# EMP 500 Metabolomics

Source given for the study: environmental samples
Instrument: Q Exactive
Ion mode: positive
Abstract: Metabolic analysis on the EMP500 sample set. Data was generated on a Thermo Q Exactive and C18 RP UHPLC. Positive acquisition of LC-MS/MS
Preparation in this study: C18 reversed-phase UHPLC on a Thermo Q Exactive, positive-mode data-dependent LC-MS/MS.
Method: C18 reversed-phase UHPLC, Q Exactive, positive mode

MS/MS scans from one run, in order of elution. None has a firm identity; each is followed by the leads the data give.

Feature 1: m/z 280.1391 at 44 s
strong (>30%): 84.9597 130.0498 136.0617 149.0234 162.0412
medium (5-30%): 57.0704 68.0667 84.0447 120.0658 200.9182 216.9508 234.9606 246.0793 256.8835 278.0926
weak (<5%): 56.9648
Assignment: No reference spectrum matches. No confident formula. Fragments with one fitting formula: 130.0498 C5H8NO3+, 120.0658 C4H10NO3+, 84.0447 C4H6NO+, 57.0704 C4H9+.

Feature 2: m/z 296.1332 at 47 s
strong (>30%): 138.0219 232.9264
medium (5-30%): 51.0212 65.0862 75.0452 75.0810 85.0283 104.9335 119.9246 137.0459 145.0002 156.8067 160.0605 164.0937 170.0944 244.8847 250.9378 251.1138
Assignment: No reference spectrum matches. No confident formula. Fragments with one fitting formula: 85.0283 C4H5O2+, 75.0810 C4H11O+.

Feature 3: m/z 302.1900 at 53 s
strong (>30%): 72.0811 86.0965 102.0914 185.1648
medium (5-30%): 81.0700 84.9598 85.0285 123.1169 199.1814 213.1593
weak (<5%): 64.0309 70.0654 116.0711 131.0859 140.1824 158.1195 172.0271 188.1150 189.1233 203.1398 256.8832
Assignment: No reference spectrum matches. No confident formula. Fragments with one fitting formula: 123.1169 C9H15+, 86.0965 C5H12N+, 85.0285 C4H5O2+, 81.0700 C6H9+, 72.0811 C4H10N+.

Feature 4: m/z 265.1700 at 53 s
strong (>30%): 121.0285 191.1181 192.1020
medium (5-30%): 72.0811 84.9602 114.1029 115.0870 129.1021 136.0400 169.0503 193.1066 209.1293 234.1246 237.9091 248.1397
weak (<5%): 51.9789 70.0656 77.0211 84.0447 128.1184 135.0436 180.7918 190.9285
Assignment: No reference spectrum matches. No confident formula. Fragments with one fitting formula: 115.0870 C5H11N2O+, 72.0811 C4H10N+.

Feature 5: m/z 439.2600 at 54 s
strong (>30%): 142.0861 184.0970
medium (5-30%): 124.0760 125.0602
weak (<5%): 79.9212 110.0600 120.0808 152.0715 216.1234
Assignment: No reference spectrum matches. Tentative formulas, best first: C26H35N2O4+, score 0.20. Fragments with one fitting formula: 125.0602 C7H9O2+, 124.0760 C7H10NO+.

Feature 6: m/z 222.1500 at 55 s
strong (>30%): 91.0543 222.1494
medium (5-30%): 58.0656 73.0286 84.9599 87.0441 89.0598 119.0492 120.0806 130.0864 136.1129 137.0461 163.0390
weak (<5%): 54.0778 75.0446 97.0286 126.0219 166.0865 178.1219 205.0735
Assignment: Fragment formulas: 130.0864 C6H12NO2+, 120.0806 C8H10N+, 91.0543 C7H7+, 73.0286 C3H5O2+. Best ion formula, uncertain: C13H20NO2+.

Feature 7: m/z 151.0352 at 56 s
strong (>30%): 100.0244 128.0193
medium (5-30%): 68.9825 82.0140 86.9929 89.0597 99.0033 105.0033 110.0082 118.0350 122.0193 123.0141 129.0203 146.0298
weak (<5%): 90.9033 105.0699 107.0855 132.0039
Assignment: Likely magnesium adduct ion: MgC5H7N2O2+.

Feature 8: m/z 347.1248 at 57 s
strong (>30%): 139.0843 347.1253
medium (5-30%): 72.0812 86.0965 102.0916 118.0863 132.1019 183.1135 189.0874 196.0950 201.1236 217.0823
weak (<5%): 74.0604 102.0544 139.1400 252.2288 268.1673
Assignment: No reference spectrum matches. No confident formula. Fragments with one fitting formula: 118.0863 C5H12NO2+, 102.0916 C5H12NO+, 102.0544 C4H8NO2+, 86.0965 C5H12N+, 74.0604 C3H8NO+, 72.0812 C4H10N+.

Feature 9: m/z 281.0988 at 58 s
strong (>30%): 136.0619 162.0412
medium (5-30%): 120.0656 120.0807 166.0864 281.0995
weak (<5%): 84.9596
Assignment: Fragments: 162.0412 C6H4N5O+, 136.0619 C5H6N5+. Tentatively 3-hydroxy-2-(7H-purin-6-ylcarbamoylamino)butanoic acid, CC(O)C(NC(=O)Nc1ncnc2nc[nH]c12)C(=O)O (C10H12N6O4, [M+H]+).
Structure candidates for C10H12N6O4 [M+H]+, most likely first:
  3-hydroxy-2-(7H-purin-6-ylcarbamoylamino)butanoic acid, CC(O)C(NC(=O)Nc1ncnc2nc[nH]c12)C(=O)O, p=66%
  other, p=34%

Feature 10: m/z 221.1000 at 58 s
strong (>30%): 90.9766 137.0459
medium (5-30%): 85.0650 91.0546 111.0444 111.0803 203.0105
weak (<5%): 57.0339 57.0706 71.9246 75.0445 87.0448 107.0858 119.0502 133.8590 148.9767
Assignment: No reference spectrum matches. No confident formula. Fragments with one fitting formula: 91.0546 C7H7+, 85.0650 C5H9O+.

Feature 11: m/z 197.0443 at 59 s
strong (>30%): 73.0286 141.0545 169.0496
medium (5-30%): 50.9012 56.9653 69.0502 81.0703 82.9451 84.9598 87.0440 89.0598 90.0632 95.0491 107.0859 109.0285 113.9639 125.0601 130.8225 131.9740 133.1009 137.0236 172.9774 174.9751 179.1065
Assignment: Best ion formula, uncertain: C9H9O5+.

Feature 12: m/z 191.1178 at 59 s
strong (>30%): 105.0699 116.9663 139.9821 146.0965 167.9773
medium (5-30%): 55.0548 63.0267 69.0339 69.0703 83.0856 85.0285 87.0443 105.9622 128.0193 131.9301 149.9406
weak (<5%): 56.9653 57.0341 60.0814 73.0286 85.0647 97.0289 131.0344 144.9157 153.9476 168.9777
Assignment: Main product ions: 146.0965 C10H12N+, 105.0699 C8H9+, 83.0856 C6H11+. C11H15N2O+; most likely C11H14N2O as [M+H]+. No structure assigned. Some main peaks are unassigned, so the spectrum may be mixed.

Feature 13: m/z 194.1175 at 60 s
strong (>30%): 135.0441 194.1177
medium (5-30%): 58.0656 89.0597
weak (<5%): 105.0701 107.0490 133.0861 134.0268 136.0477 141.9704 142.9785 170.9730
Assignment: Peaks explained: 135.0441 C8H7O2+, 58.0656 C3H8N+. C11H16NO2+; most likely C11H16NO2 as [M]+. No structure assigned.
Structure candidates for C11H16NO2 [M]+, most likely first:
  (4-carboxyphenyl)methyl-trimethylazanium, C[N+](C)(C)Cc1ccc(C(=O)O)cc1, p=57%
  (3-carboxyphenyl)methyl-trimethylazanium, C[N+](C)(C)Cc1cccc(C(=O)O)c1, p=6%
  other, p=37%

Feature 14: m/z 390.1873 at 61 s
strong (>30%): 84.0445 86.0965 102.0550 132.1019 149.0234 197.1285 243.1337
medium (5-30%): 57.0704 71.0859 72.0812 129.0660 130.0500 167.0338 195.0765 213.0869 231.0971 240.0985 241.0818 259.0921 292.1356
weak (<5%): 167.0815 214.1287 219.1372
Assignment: Fragments: 243.1337 C11H19N2O4+, 149.0234 C8H5O3+, 132.1019 C6H14NO2+, 102.0550 C4H8NO2+, 86.0965 C5H12N+, 84.0445 C4H6NO+. [M+H]+ of C16H27N3O8; a weak lead is Glu-Glu-Leu, CC(C)CC(NC(=O)C(CCC(=O)O)NC(=O)C(N)CCC(=O)O)C(=O)O or something close to it.
Structure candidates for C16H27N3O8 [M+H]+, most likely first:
  Glu-Glu-Leu, CC(C)CC(NC(=O)C(CCC(=O)O)NC(=O)C(N)CCC(=O)O)C(=O)O, p=34%
  Glu-Glu-Ile, CCC(C)C(NC(=O)C(CCC(=O)O)NC(=O)C(N)CCC(=O)O)C(=O)O, p=10%
  other, p=56%

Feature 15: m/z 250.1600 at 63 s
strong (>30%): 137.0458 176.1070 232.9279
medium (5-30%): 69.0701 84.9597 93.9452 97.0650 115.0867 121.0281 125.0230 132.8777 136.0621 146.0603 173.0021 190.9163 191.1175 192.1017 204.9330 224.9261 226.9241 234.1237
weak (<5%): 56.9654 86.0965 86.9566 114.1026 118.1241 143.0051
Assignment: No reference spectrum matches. No confident formula. Fragments with one fitting formula: 115.0867 C5H11N2O+, 69.0701 C5H9+.

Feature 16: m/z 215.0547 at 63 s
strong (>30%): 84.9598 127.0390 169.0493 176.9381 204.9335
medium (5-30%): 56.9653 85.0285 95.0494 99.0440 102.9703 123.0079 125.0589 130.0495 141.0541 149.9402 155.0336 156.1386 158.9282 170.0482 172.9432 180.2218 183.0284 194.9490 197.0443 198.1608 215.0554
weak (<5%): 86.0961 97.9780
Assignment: Fragments: 183.0284 C8H7O5+, 169.0493 C8H9O4+, 127.0390 C6H7O3+. Best ion formula, uncertain: C9H11O6+. Some main peaks are unassigned, so the spectrum may be mixed.

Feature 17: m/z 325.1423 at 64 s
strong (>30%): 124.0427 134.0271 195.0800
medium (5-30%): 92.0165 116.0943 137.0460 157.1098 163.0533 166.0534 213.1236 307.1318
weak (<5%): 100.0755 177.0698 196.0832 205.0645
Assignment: Assigned ions: 307.1318 C12H23N2O5S+, 195.0800 C6H15N2O3S+, 163.0533 C5H11N2O2S+, 134.0271 C4H8NO2S+, 124.0427 C3H10NO2S+, 92.0165 C2H6NOS+. Best ion formula, uncertain: C12H25N2O6S+.

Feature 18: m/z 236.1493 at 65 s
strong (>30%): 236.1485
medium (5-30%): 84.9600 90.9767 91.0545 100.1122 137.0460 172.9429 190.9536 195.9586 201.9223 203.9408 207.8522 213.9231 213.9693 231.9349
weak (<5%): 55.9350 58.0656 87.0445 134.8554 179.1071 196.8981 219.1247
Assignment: Likely inorganic or metal-containing ion.

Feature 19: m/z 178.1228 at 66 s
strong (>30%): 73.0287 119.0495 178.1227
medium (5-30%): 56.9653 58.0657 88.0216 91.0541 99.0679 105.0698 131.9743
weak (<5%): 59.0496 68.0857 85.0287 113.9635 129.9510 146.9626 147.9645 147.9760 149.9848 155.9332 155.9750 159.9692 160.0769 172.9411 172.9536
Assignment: Fragment formulas: 119.0495 C8H7O+, 105.0698 C8H9+, 91.0541 C7H7+, 58.0657 C3H8N+. Composition C11H16NO+; not identified further.
Structure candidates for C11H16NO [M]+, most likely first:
  (2-formylphenyl)methyl-trimethylazanium, C[N+](C)(C)Cc1ccccc1C=O, p=30%
  (3-formylphenyl)methyl-trimethylazanium, C[N+](C)(C)Cc1cccc(C=O)c1, p=27%
  trimethyl(phenacyl)azanium, C[N+](C)(C)CC(=O)c1ccccc1, p=10%
  (4-formylphenyl)methyl-trimethylazanium, C[N+](C)(C)Cc1ccc(C=O)cc1, p=8%
  other, p=25%
